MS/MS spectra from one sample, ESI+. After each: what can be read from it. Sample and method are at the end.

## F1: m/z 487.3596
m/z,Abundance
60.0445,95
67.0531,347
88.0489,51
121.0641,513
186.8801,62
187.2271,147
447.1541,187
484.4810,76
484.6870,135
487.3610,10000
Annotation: Likely formula C25H52O7 ([M+Na]+, ion C25H52NaO7+). A better scan would help confirm this. Confidence 0.76. tR 7.3 min.
Candidates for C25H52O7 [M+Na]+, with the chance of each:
CCCCCCCCCCCCCOCCOCCOCCOCCOCCOCCO: 35%
CC(C)CCCCCCCCCCOCCOCCOCCOCCOCCOCCO: 5%
something else: 60%
Annotated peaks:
67.0531: C5H7+
121.0641: C8H9O+
487.3610: C25H52NaO7+ (precursor)

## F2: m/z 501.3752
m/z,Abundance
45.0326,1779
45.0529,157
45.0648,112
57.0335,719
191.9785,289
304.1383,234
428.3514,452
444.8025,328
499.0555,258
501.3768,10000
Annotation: Tentatively 3,6,9,12,15,18-Hexaoxadotriacontan-1-ol, CCCCCCCCCCCCCCOCCOCCOCCOCCOCCOCCO or a related isomer (C26H54O7, [M+Na]+). A better scan would help confirm this. Confidence 0.60. tR 7.4 min.
Candidates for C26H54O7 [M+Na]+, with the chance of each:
3,6,9,12,15,18-Hexaoxadotriacontan-1-ol, CCCCCCCCCCCCCCOCCOCCOCCOCCOCCOCCO: 60%
something else: 40%
Annotated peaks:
45.0326: C2H5O+
57.0335: C3H5O+
501.3768: C26H54NaO7+ (precursor)

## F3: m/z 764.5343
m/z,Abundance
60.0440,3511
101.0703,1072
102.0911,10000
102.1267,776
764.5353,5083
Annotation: Fragments with one fitting formula: 102.1267 C6H16N+, 102.0911 C5H12NO+, 101.0703 C4H9N2O+, 60.0440 C2H6NO+. Formula: undetermined. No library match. tR 8.8 min.

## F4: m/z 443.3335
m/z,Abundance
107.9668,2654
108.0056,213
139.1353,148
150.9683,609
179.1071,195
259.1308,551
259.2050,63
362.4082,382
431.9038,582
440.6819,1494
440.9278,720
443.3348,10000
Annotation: Best ion formula, uncertain: C23H48NaO6+. A better scan would help confirm this. tR 8.6 min.

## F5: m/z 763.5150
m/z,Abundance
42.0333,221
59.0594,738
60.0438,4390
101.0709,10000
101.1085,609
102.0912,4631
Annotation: Fragments with one fitting formula: 102.0912 C5H12NO+, 101.0709 C4H9N2O+, 60.0438 C2H6NO+, 59.0594 C2H7N2+. Formula: undetermined. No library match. tR 8.7 min.

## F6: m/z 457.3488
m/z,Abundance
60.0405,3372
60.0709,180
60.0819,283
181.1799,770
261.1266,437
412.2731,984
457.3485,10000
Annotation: Best ion formula, uncertain: C24H50NaO6+. A better scan would help confirm this. tR 8.0 min.

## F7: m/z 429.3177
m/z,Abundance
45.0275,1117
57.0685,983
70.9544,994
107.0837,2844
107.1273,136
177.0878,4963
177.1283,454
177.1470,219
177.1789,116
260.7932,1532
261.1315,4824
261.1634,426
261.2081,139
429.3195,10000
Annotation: Best ion formula, uncertain: C22H46NaO6+. A better scan would help confirm this. Confidence 0.69. tR 8.5 min.
Annotated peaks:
177.1470: C9H21O3+
261.1315: C10H22NaO6+
429.3195: C22H46NaO6+ (precursor)

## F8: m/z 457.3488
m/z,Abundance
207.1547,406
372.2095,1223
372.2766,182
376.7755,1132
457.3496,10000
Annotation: Best ion formula, uncertain: C24H50NaO6+. A better scan would help confirm this. tR 8.6 min.

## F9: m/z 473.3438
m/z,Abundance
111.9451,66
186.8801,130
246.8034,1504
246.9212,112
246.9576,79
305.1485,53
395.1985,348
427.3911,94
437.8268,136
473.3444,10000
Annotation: Best ion formula, uncertain: C24H50NaO7+. A better scan would help confirm this. tR 7.8 min.

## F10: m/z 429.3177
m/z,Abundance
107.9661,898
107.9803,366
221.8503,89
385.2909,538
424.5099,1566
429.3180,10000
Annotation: Best ion formula, uncertain: C22H46NaO6+. A better scan would help confirm this. tR 8.9 min.

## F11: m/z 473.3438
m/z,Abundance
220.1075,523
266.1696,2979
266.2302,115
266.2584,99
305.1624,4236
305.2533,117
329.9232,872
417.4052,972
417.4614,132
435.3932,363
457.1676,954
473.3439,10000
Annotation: Best ion formula, uncertain: C24H50NaO7+. A better scan would help confirm this. tR 7.2 min.

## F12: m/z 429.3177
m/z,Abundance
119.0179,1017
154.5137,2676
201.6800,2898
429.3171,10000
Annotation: Composition C22H46NaO6+; not identified further. A better scan would help confirm this. tR 7.7 min.

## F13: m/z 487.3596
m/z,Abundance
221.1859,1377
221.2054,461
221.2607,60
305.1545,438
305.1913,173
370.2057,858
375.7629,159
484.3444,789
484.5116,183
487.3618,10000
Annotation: Best ion formula, uncertain: C25H52NaO7+. A better scan would help confirm this. tR 8.3 min.

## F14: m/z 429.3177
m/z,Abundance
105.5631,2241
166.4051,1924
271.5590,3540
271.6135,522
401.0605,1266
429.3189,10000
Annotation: Best ion formula, uncertain: C22H46NaO6+. A better scan would help confirm this. tR 8.3 min.

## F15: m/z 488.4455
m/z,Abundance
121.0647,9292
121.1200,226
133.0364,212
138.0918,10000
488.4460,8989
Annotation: Tentatively N-Tetracosanoyltyramine, CCCCCCCCCCCCCCCCCCCCCCCC(=O)NCCc1ccc(O)cc1 or a related isomer (C32H57NO2, [M+H]+). Likely class: Phenols. A better scan would help confirm this. Confidence 0.64. tR 7.3 min.
Candidates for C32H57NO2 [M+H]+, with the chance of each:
N-Tetracosanoyltyramine, CCCCCCCCCCCCCCCCCCCCCCCC(=O)NCCc1ccc(O)cc1: 64%
something else: 36%
Annotated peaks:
121.0647: C8H9O+
138.0918: C8H12NO+
488.4460: C32H58NO2+ (precursor)

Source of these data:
Sample origin: Thapsia garganica
Preparation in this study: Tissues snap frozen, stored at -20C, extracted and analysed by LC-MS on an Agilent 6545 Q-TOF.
Dataset: Thapsia Chemical Defense
